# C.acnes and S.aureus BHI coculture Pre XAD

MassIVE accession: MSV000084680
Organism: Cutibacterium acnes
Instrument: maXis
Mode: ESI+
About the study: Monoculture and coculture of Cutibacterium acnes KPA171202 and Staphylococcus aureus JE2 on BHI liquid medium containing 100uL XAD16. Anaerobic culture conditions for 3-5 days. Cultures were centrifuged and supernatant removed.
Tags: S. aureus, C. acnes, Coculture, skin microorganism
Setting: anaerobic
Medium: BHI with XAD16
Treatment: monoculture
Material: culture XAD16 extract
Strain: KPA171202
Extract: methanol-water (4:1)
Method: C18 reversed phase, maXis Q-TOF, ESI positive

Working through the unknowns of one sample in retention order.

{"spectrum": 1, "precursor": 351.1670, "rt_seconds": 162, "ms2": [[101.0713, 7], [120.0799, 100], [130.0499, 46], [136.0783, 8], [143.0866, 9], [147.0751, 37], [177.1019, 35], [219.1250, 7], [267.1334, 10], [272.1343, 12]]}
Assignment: [M+H]+ of C16H22N4O5; a weak lead is Gly-Phe-Gln, NCC(=O)NC(Cc1ccccc1)C(=O)NC(CCC(N)=O)C(=O)O or something close to it. Estimated probability 0.64.
Ranked candidates for C16H22N4O5 [M+H]+: Gly-Phe-Gln, NCC(=O)NC(Cc1ccccc1)C(=O)NC(CCC(N)=O)C(=O)O, p=0.64 | other, p=0.36
Annotated peaks: 267.1334: C13H19N2O4+ (C3H4N2O lost) | 219.1250: C11H15N4O+ | 177.1019: C10H13N2O+ | 130.0499: C5H8NO3+ | 120.0799: C8H10N+ | 101.0713: C4H9N2O+

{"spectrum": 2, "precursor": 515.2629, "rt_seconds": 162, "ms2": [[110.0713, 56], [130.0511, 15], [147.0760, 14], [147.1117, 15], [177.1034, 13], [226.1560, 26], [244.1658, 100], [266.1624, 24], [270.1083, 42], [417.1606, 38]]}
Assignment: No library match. No confident formula. Low-mass fragments fit 147.0760 C5H11N2O3+.

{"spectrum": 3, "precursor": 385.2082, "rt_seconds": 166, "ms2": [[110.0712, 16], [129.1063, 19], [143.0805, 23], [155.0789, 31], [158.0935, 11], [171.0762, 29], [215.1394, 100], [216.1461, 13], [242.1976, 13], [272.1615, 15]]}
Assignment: Best ion formula, uncertain: C17H29N4O6+. Estimated probability 0.56.
Annotated peaks: 272.1615: C12H22N3O4+ | 215.1394: C10H19N2O3+ | 171.0762: C7H11N2O3+ | 110.0712: C5H8N3+

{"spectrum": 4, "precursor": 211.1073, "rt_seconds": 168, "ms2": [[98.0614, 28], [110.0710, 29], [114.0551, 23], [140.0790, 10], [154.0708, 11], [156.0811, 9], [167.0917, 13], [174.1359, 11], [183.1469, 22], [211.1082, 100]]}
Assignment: Best ion formula, uncertain: C10H15N2O3+. This scan alone may not settle the call.

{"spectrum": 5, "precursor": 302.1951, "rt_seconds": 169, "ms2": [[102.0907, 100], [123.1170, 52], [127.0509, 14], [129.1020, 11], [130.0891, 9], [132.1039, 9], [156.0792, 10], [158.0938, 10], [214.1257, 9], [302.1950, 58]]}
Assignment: Best ion formula, uncertain: C15H28NO5+. Estimated probability 0.57.
Annotated peaks: 302.1950: C15H28NO5+ (precursor) | 123.1170: C9H15+ | 102.0907: C5H12NO+

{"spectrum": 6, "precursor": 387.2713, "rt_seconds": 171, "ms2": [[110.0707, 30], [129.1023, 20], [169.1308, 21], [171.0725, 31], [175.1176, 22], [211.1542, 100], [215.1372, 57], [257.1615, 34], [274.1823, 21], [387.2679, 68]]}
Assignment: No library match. Candidate ion formulas, none certain: C17H35N6O4+ 0.66. The first would be C17H34N6O4 as [M+H]+. Assuming C17H35N6O4+: fragments: 257.1615 C11H21N4O3+, 211.1542 C10H19N4O+, 129.1023 C6H13N2O+, 110.0707 C5H8N3+.

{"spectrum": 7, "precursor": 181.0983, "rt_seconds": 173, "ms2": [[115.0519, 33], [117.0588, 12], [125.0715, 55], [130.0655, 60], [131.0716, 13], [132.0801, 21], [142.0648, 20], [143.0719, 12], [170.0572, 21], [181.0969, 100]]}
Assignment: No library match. No confident formula. Low-mass fragments fit 132.0801 C9H10N+, 125.0715 C6H9N2O+.

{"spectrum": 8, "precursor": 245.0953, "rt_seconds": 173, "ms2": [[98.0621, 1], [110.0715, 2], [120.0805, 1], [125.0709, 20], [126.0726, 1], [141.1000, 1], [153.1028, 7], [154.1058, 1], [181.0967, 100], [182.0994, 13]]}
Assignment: [M+H]+ of C10H16N2O3S; a weak lead is Cyclo(L-Pro-OMet), C[S+]([O-])CCC1NC(=O)C2CCCN2C1=O or something close to it. Class: Carboxylic acids and derivatives. Estimated probability 0.63.
Ranked candidates for C10H16N2O3S [M+H]+: Cyclo(L-Pro-OMet), C[S+]([O-])CCC1NC(=O)C2CCCN2C1=O, p=0.63 | other, p=0.37
Annotated peaks: 181.0967: C9H13N2O2+ (CH4OS lost) | 153.1028: C8H13N2O+ (C2H4O2S lost) | 125.0709: C6H9N2O+

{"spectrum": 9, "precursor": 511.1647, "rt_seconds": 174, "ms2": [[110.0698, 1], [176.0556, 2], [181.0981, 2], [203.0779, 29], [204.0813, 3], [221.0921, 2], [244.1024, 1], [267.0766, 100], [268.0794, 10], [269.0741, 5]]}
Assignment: Best ion formula, uncertain: C20H32N4NaO6S2+. Class: Carboxylic acids and derivatives. Estimated probability 0.88.
Annotated peaks: 203.0779: C6H11N4O4+

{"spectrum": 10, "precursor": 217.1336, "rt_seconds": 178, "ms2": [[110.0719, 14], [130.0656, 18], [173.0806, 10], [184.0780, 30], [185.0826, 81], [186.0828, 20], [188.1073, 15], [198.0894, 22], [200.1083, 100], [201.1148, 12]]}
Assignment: C13H17N2O+; most likely C13H16N2O as [M+H]+. No structure assigned.

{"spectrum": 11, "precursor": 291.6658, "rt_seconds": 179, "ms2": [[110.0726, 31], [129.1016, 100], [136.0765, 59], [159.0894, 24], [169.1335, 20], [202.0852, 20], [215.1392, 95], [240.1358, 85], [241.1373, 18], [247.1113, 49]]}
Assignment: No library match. No confident formula.

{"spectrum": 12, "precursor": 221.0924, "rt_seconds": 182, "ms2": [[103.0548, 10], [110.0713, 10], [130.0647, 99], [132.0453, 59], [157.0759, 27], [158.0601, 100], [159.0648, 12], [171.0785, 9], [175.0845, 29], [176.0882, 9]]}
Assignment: C11H13N2O3+; most likely C11H12N2O3 as [M+H]+. No structure assigned. This scan alone may not settle the call. Estimated probability 0.90.
Ranked candidates for C11H12N2O3 [M+H]+: Oxindolylalanine, NC(CC1C(=O)Nc2ccccc21)C(=O)O, p=0.49 | 2-amino-3-(3-hydroxyindol-3-yl)propanoic acid, NC(CC1(O)C=Nc2ccccc21)C(=O)O, p=0.03 | other, p=0.48
Annotated peaks: 158.0601: C10H8NO+ (CH5NO2 lost) | 157.0759: C10H9N2+ (CH2O2 + H2O lost) | 132.0453: C8H6NO+ (C3H7NO2 lost) | 130.0647: C9H8N+ (C2H5NO3 lost) | 103.0548: C8H7+

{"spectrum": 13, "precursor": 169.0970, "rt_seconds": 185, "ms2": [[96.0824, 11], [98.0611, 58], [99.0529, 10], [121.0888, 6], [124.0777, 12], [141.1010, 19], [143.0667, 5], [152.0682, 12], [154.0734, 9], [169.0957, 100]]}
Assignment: Composition C8H13N2O2+; not identified further. This scan alone may not settle the call.

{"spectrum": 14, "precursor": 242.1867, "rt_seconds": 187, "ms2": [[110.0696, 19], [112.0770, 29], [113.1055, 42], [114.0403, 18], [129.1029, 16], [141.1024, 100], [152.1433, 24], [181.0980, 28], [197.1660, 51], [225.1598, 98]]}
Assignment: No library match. No confident formula. Losses from the precursor: NH3 to 225.1598, CH3NO to 197.1660. Low-mass fragments fit 152.1433 C10H18N+, 141.1024 C7H13N2O+, 129.1029 C6H13N2O+.

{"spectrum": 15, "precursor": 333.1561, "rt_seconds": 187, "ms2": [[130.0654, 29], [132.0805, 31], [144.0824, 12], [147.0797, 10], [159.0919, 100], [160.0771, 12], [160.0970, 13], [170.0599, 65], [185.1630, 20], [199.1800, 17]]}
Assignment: C16H21N4O4+; most likely C16H20N4O4 as [M+H]+. No structure assigned. Estimated probability 0.88.
Ranked candidates for C16H20N4O4 [M+H]+: tryptophylglutamine, NC(=O)CCC(NC(=O)C(N)Cc1c[nH]c2ccccc12)C(=O)O, p=0.53 | other, p=0.47
Annotated peaks: 170.0599: C11H8NO+ | 159.0919: C10H11N2+ | 147.0797: C10H11O+ | 132.0805: C9H10N+ | 130.0654: C9H8N+

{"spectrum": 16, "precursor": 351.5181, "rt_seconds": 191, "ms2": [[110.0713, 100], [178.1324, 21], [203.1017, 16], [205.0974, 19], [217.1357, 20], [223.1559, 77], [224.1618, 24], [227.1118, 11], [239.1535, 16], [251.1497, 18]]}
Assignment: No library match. No confident formula.

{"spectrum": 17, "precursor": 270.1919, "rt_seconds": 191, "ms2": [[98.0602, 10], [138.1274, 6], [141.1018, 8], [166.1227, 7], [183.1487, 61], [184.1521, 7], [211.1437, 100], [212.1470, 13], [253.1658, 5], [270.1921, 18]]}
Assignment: [M+H]+ of C12H23N5O2; a weak lead is cyclo(L-Leu-Arg), CC(C)CC1NC(=O)C(CCCNC(=N)N)NC1=O or something close to it. Class: Carboxylic acids and derivatives. Estimated probability 0.51.
Ranked candidates for C12H23N5O2 [M+H]+: cyclo(L-Leu-Arg), CC(C)CC1NC(=O)C(CCCNC(=N)N)NC1=O, p=0.36 | CCC(C)C1NC(=O)C(CCCNC(=N)N)NC1=O (in silico), p=0.08 | other, p=0.56
Annotated peaks: 270.1921: C12H24N5O2+ (precursor) | 253.1658: C12H21N4O2+ (NH3 lost) | 211.1437: C11H19N2O2+ (CH5N3 lost) | 183.1487: C10H19N2O+ (C2H5N3O lost) | 166.1227: C10H16NO+ | 141.1018: C7H13N2O+ | 138.1274: C9H16N+ | 98.0602: C5H8NO+

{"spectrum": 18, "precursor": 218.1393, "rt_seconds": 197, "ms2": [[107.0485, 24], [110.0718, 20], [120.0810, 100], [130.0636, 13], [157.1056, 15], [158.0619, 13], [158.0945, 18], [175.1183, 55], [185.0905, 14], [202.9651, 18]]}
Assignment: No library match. No confident formula.

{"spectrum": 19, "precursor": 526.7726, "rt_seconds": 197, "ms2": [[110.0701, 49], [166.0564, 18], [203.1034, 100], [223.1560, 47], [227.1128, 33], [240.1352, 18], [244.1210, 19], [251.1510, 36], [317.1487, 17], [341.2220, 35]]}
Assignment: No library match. No confident formula.

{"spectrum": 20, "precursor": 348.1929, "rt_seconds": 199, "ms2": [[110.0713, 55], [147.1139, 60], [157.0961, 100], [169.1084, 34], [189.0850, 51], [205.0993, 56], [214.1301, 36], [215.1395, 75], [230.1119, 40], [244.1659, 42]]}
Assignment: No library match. No confident formula.

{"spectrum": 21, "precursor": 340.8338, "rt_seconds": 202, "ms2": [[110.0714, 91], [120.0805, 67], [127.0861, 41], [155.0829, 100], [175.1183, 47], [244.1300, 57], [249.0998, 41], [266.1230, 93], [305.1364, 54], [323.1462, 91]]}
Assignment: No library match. No confident formula. Low-mass fragments fit 120.0805 C8H10N+. Often a marker: 120.0805 (phenylalanine immonium); isomers are possible.

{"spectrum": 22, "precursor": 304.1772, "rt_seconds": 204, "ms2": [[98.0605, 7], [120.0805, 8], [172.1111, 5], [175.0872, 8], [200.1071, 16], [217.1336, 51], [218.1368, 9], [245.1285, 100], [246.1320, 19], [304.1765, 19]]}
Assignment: [M+H]+ of C15H21N5O2; probably N=C(N)NCCCC1NC(=O)C(Cc2ccccc2)NC1=O or a near isomer. Class: Carboxylic acids and derivatives. Estimated probability 0.75.
Ranked candidates for C15H21N5O2 [M+H]+: N=C(N)NCCCC1NC(=O)C(Cc2ccccc2)NC1=O, p=0.75 | other, p=0.25
Annotated peaks: 304.1765: C15H22N5O2+ (precursor) | 245.1285: C14H17N2O2+ (CH5N3 lost) | 217.1336: C13H17N2O+ (C2H5N3O lost) | 200.1071: C13H14NO+ | 175.0872: C10H11N2O+ | 172.1111: C12H14N+ | 120.0805: C8H10N+ | 98.0605: C5H8NO+

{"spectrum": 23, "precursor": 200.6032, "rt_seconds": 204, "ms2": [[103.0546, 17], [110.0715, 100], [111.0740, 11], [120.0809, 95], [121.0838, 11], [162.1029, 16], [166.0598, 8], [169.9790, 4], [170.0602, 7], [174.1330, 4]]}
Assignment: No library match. No confident formula.

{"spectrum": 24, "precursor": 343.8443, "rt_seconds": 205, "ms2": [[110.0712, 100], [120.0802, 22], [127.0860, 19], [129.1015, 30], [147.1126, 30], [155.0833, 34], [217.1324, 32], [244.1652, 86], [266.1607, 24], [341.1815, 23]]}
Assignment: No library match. No confident formula. Low-mass fragments fit 120.0802 C8H10N+, 110.0712 C5H8N3+. Often a marker: 120.0802 (phenylalanine immonium), 110.0712 (histidine immonium); isomers are possible.

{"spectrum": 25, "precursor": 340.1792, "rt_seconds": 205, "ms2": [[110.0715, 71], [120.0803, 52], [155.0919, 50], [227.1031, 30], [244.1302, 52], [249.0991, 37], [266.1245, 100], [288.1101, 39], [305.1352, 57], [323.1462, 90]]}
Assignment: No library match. No confident formula. Low-mass fragments fit 155.0919 C6H11N4O+, 120.0803 C8H10N+. Often a marker: 120.0803 (phenylalanine immonium); isomers are possible.

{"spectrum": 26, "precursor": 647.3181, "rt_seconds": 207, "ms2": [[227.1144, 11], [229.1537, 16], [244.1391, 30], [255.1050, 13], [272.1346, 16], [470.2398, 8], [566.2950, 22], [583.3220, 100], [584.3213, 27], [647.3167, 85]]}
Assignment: Best ion formula, uncertain: C26H47N8O9S+.

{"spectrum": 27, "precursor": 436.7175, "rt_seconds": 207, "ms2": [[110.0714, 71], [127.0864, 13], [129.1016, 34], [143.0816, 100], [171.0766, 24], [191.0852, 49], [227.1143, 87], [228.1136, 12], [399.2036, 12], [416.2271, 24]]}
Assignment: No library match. No confident formula. Low-mass fragments fit 171.0766 C7H11N2O3+, 143.0816 C6H11N2O2+.

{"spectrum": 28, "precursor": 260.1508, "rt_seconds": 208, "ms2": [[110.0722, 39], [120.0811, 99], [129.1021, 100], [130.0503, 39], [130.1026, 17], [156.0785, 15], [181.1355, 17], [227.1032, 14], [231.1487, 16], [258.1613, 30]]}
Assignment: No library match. No confident formula. Low-mass fragments fit 130.0503 C5H8NO3+.

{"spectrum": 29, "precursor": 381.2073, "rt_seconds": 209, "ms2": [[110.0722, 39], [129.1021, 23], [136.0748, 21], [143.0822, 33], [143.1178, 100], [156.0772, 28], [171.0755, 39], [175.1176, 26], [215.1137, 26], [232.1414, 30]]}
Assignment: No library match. No confident formula. Low-mass fragments fit 171.0755 C7H11N2O3+.

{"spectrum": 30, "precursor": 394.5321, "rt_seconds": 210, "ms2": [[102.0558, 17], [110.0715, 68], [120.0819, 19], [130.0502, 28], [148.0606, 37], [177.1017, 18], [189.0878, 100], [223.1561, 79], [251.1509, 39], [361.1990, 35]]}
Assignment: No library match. No confident formula. Low-mass fragments fit 130.0502 C5H8NO3+, 102.0558 C4H8NO2+.
